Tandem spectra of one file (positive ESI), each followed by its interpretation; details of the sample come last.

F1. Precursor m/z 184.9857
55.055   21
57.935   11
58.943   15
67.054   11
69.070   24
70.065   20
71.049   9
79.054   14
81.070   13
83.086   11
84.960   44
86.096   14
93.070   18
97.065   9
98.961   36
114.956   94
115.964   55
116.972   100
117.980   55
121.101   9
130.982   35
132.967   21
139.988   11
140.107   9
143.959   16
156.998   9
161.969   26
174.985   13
Likely inorganic or metal-containing ion. This scan alone may not settle the call. It comes off at 26 s.

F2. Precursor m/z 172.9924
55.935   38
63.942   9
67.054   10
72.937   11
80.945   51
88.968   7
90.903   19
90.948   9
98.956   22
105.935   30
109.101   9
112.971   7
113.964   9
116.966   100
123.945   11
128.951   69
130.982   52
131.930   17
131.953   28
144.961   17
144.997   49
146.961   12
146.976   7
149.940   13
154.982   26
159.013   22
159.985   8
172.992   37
Likely inorganic or metal-containing ion. It comes off at 25 s.

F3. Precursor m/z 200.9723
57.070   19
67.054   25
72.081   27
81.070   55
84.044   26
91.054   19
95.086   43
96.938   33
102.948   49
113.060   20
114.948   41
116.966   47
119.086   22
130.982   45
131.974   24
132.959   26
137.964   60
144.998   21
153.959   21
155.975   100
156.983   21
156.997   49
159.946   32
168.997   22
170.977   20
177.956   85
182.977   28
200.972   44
Likely inorganic or metal-containing ion. This scan alone may not settle the call. It comes off at 22 s.

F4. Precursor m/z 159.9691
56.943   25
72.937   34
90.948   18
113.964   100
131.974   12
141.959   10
Likely inorganic or metal-containing ion. It comes off at 25 s.

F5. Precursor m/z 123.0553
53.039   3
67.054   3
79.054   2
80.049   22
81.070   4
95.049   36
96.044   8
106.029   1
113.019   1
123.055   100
Ion formula C6H7N2O+; adduct and structure open. It comes off at 23 s.

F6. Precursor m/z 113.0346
53.003   2 = C3HO+ (loss of CH4N2O)
67.054   4
68.050   2
69.034   34
70.029   42 = C3H4NO+ (loss of HNCO)
70.065   3
95.024   3 = C4H3N2O+ (loss of H2O)
96.008   26 = C4H2NO2+ (loss of NH3)
96.044   2
113.035   100 = C4H5N2O2+ precursor
[M+H]+ of C4H4N2O2; a weak lead is Uracil, O=c1cc[nH]c(=O)[nH]1 or something close to it. Class: Diazines. It comes off at 23 s.
Possible structures for C4H4N2O2 [M+H]+ (probability): Uracil, O=c1cc[nH]c(=O)[nH]1 44%; other 56%

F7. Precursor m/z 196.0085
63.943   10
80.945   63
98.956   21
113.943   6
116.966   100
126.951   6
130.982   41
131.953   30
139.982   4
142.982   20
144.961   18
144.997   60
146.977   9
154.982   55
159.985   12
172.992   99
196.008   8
Likely inorganic or metal-containing ion. It comes off at 30 s.

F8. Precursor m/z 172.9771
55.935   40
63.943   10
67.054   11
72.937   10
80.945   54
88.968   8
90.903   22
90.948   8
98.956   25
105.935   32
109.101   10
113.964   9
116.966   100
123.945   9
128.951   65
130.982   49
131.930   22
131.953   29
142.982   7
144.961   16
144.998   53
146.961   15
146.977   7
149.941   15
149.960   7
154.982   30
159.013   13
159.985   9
Likely inorganic or metal-containing ion. It comes off at 27 s.

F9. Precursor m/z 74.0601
56.050   75 = C3H6N+ (loss of H2O)
57.034   29 = C3H5O+ (loss of NH3)
57.070   5
74.060   100 = C3H8NO+ precursor
Tentatively Aminoacetone, CC(=O)CN (C3H7NO, [M+H]+). It comes off at 28 s.
Possible structures for C3H7NO [M+H]+ (probability): Aminoacetone, CC(=O)CN 52%; other 48%

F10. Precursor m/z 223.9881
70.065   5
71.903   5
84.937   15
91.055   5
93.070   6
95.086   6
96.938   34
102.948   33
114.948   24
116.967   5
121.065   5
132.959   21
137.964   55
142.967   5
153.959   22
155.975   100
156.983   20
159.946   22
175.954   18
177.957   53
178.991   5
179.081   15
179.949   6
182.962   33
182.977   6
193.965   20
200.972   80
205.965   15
Likely inorganic or metal-containing ion. This scan alone may not settle the call. It comes off at 22 s.

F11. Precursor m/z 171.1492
55.055   39 = C4H7+ (loss of C5H12N2O)
69.070   14 = C5H9+ (loss of C4H10N2O)
72.044   91 = C3H6NO+ (loss of C6H13N)
72.081   8 = C4H10N+ (loss of C5H9NO)
78.950   11
79.054   10 = C6H7+ (loss of C3H12N2O)
81.070   7 = C6H9+ (loss of C3H10N2O)
83.086   31 = C6H11+ (loss of C3H8N2O)
84.045   6 = C4H6NO+ (loss of C5H13N)
86.096   7 = C5H12N+ (loss of C4H7NO)
88.953   10
89.071   84 = C3H9N2O+ (loss of C6H10)
93.070   7 = C7H9+ (loss of C2H10N2O)
97.065   7 = C6H9O+ (loss of C3H10N2)
97.101   7 = C7H13+ (loss of C2H6N2O)
98.096   5 = C6H12N+ (loss of C3H7NO)
107.086   9 = C8H11+ (loss of CH8N2O)
114.971   18
125.096   7 = C8H13O+ (loss of CH6N2)
126.055   9
126.091   5 = C7H12NO+ (loss of C2H7N)
126.956   7
128.987   10
129.958   6
130.982   6
143.002   9
152.987   5
171.149   100 = C9H19N2O+ precursor
C9H19N2O+; most likely C9H18N2O as [M+H]+. No structure assigned. It comes off at 28 s.
Possible structures for C9H18N2O [M+H]+ (probability): 3-Cyclohexyl-1,1-dimethylurea, CN(C)C(=O)NC1CCCCC1 22%; other 78%

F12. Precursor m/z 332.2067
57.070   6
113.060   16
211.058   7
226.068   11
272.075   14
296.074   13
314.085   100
Tentative composition C16H30NO6+. This scan alone may not settle the call. It comes off at 27 s.

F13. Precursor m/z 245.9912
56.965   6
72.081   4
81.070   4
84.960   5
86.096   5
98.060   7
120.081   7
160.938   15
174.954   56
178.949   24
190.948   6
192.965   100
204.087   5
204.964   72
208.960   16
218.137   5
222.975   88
Likely inorganic or metal-containing ion. It comes off at 28 s.

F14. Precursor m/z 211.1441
55.055   9 = C4H7+ (loss of C7H12N2O2)
67.054   11 = C5H7+ (loss of C6H12N2O2)
69.070   9 = C5H9+ (loss of C6H10N2O2)
70.065   72 = C4H8N+ (loss of C7H11NO2)
71.049   6 = C4H7O+ (loss of C7H12N2O)
72.081   9 = C4H10N+ (loss of C7H9NO2)
79.054   7 = C6H7+ (loss of C5H12N2O2)
81.034   7 = C5H5O+ (loss of C6H14N2O)
81.070   17 = C6H9+ (loss of C5H10N2O2)
83.049   7 = C5H7O+ (loss of C6H12N2O)
84.044   11 = C4H6NO+ (loss of C7H13NO)
84.960   6
86.096   26 = C5H12N+ (loss of C6H7NO2)
91.054   8 = C7H7+ (loss of C4H12N2O2)
93.070   6 = C7H9+ (loss of C4H10N2O2)
95.049   5 = C6H7O+ (loss of C5H12N2O)
95.086   16 = C7H11+ (loss of C4H8N2O2)
98.060   15 = C5H8NO+ (loss of C6H11NO)
105.070   7 = C8H9+ (loss of C3H10N2O2)
109.101   7 = C8H13+ (loss of C3H6N2O2)
114.091   6 = C6H12NO+ (loss of C5H7NO)
130.982   8
133.101   7 = C10H13+ (loss of CH6N2O2)
138.128   9 = C9H16N+ (loss of C2H3NO2)
183.150   11 = C10H19N2O+ (loss of CO)
193.122   6
193.973   8
211.144   100 = C11H19N2O2+ precursor
[M+H]+ of C11H18N2O2; probably Cyclo(proline-leucine), CC(C)CC1NC(=O)C2CCCN2C1=O or a near isomer. It comes off at 23 s.
Possible structures for C11H18N2O2 [M+H]+ (probability): Cyclo(proline-leucine), CC(C)CC1NC(=O)C2CCCN2C1=O 48%; other 52%

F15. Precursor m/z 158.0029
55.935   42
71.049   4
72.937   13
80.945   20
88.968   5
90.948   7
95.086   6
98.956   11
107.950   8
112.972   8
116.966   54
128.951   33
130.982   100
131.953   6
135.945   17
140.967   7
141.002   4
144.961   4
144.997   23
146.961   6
Likely inorganic or metal-containing ion. It comes off at 28 s.

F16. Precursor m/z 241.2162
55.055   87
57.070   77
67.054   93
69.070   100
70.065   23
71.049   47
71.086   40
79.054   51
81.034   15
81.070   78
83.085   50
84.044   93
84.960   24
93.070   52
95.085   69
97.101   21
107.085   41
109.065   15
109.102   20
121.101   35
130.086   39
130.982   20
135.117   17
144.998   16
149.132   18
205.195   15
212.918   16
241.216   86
Mass differences fit 2 H2O to 205.195. Fragments with one fitting formula: 97.101 C7H13+, 95.085 C7H11+, 83.085 C6H11+, 81.070 C6H9+, 71.086 C5H11+, 71.049 C4H7O+, 69.070 C5H9+, 67.054 C5H7+, 57.070 C4H9+, 55.055 C4H7+. It comes off at 23 s.

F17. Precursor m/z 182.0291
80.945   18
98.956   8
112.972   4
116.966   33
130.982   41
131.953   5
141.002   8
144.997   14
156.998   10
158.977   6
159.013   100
Likely inorganic or metal-containing ion. This scan alone may not settle the call. It comes off at 27 s.

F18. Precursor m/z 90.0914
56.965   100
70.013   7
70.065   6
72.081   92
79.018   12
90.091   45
Ion formula C4H12NO+; adduct and structure open. It comes off at 25 s.

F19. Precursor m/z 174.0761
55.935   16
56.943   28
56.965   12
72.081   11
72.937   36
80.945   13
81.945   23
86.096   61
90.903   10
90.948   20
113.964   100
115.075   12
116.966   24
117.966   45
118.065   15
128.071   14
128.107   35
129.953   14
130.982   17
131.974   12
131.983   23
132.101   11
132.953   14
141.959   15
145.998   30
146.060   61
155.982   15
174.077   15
Tentative composition C7H12NO4+. This spectrum alone may not be enough to confirm it. Some main peaks are unassigned, so the spectrum may be mixed. It comes off at 30 s.

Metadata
Mass spectrometer: Q Exactive
Study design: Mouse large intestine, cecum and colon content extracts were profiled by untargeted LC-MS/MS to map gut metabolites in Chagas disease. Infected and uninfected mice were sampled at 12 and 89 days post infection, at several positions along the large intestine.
Sample metadata: method: reverse phase C8, positive ESI, Q Exactive Plus, ddMS2; run type: blank
Data set: Mice GIMap Large-Intestine Positive
Repository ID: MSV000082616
